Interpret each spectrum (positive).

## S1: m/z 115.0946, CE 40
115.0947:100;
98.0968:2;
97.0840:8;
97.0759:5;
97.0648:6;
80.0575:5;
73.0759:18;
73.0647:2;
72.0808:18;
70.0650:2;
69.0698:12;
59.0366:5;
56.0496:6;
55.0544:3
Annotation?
Ion formula C6H12NO+; adduct and structure open. The selected precursor is its M+1 isotope peak. (p = 0.91) The spectrum may be mixed. RT = 2.8 min

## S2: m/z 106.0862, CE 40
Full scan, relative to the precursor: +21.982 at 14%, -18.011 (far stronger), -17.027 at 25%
106.0862:94 (C4H12NO2+ (precursor));
88.0756:100 (C4H10NO+ (loss of H2O));
70.0651:71 (C4H8N+ (loss of 2 H2O));
64.9274:13
Identity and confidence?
Likely Diethanolamine, OCCNCCO or a close isomer (C4H11NO2, [M+H]+). Likely class: Organonitrogen compounds. (p = 0.83). RT = 2.8 min.
Ranked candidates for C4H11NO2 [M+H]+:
Diethanolamine, OCCNCCO: 44%
none of these: 56%

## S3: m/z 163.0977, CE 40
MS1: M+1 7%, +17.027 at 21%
163.0977:100 (C8H11N4+ (precursor));
146.0712:9 (C8H8N3+ (loss of NH3));
136.0868:20 (C7H10N3+ (loss of HCN));
123.0786:14 (C6H9N3+•);
122.0711:29 (C6H8N3+ (loss of C2H3N));
121.0759:10 (C7H9N2+ (loss of CH2N2));
120.0553:7 (C6H6N3+ (loss of C2H5N));
110.0712:10 (C5H8N3+ (loss of C3H3N));
105.0334:41;
97.0760:6 (C5H9N2+ (loss of C3H2N2));
95.0603:13 (C5H7N2+ (loss of C3H4N2));
89.0595:9;
81.0447:12 (C4H5N2+ (loss of C4H6N2));
57.0701:10 (C4H9+)
Identity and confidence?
Ion formula C8H11N4+; adduct and structure open. (p = 1.00). RT = 2.9 min

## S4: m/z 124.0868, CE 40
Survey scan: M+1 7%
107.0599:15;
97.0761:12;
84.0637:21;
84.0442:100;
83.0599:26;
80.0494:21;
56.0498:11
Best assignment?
Ion formula C6H10N3+; adduct and structure open. Some main peaks are unassigned, so the spectrum may be mixed. RT = 2.9 min

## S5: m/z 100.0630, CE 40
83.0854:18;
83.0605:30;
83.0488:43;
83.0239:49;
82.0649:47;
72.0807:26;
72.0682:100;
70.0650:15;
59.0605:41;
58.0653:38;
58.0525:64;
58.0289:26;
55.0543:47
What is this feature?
Neutral losses: CO to 72.0682, C2H2O to 58.0525. By mass alone: 83.0605 C4H7N2+, 70.0650 C4H8N+, 59.0605 C2H7N2+, 58.0653 C3H8N+, 58.0289 C2H4NO+, 55.0543 C4H7+. The spectrum may be mixed. RT = 2.9 min

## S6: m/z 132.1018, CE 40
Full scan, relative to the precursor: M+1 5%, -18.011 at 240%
132.1018:100 (C6H14NO2+ (precursor));
114.0913:22 (C6H12NO+ (loss of H2O));
88.0756:7 (C4H10NO+ (loss of C2H4O));
84.0807:2 (C5H10N+ (loss of CH4O2));
70.0650:8 (C4H8N+ (loss of C2H6O2))
Annotation?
Likely 4-(2-Hydroxyethyl)morpholine, OCCN1CCOCC1 or a close isomer (C6H13NO2, [M+H]+). (p = 0.75). RT = 2.9 min.
Ranked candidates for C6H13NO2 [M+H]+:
4-(2-Hydroxyethyl)morpholine, OCCN1CCOCC1: 39%
none of these: 61%

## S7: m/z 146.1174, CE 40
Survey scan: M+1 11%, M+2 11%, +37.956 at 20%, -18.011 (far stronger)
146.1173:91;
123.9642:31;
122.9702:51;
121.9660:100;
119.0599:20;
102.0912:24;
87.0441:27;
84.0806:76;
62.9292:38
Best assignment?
Tentative composition C7H16NO2+. RT = 2.9 min

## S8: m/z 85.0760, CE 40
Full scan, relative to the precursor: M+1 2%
85.0759:100 (C4H9N2+ (precursor));
68.0494:14 (C4H6N+ (loss of NH3));
60.9032:7
Which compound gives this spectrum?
Ion formula C4H9N2+; adduct and structure open. This scan alone may not settle the call. (p = 0.98). RT = 2.9 min.
Ranked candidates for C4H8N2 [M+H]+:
4-aminobutanenitrile, N#CCCCN: 10%
2-methylpropane-1,3-diimine, CC(C=N)C=N: 3%
none of these: 87%

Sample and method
Acquired on: Thermo Q Exactive HF-X Orbitrap
Study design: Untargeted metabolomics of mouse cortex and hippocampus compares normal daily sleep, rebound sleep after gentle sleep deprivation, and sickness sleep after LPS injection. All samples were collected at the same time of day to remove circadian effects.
Run type: pooled QC
Method: data-dependent MS/MS, positive mode
Sample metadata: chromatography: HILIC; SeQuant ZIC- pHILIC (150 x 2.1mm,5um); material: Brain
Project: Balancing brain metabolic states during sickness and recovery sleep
